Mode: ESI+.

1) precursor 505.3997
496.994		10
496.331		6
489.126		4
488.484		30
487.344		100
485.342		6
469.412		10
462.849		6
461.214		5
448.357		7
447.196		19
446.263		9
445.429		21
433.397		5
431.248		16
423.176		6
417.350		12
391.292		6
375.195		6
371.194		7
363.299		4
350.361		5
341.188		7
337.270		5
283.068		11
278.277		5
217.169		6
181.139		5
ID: Best ion formula, uncertain: C30H53N2O4+. This scan alone may not settle the call. Some main peaks are unassigned, so the spectrum may be mixed. RT 4992 s.

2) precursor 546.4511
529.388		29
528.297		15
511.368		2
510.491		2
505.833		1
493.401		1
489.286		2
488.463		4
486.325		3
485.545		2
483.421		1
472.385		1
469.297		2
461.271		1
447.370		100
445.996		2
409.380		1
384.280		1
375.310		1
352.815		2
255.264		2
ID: Best ion formula, uncertain: C34H60NO4+. RT 4993 s.
Peak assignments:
447.370 C28H49NO3+•

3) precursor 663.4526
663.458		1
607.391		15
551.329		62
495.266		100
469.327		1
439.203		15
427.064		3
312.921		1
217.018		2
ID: [M+H]+ of C42H63O4P, probably Tris(2,4-di-tert-butylphenyl)phosphate, CC(C)(C)c1ccc(OP(=O)(Oc2ccc(C(C)(C)C)cc2C(C)(C)C)Oc2ccc(C(C)(C)C)cc2C(C)(C)C)c(C(C)(C)C)c1. Class: Organic phosphoric acids and derivatives. RT 4996 s.
Structure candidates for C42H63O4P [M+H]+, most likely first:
Tris(2,4-di-tert-butylphenyl)phosphate, CC(C)(C)c1ccc(OP(=O)(Oc2ccc(C(C)(C)C)cc2C(C)(C)C)Oc2ccc(C(C)(C)C)cc2C(C)(C)C)c(C(C)(C)C)c1 80%
tris(3,5-ditert-butylphenyl) phosphate, CC(C)(C)c1cc(OP(=O)(Oc2cc(C(C)(C)C)cc(C(C)(C)C)c2)Oc2cc(C(C)(C)C)cc(C(C)(C)C)c2)cc(C(C)(C)C)c1 4%
not listed 16%
Peak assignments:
663.458 C42H64O4P+ precursor
607.391 C38H56O4P+
551.329 C34H48O4P+
495.266 C30H40O4P+
439.203 C26H32O4P+

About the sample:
Sample origin: Mus musculus
Acquired on: LTQ Orbitrap Velos
Preparation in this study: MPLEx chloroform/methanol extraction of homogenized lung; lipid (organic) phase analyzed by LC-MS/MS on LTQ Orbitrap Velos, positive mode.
Sample metadata: material: lung; time: 7 days; method: lipidomics LC-MS/MS positive mode, LTQ Orbitrap Velos
Study: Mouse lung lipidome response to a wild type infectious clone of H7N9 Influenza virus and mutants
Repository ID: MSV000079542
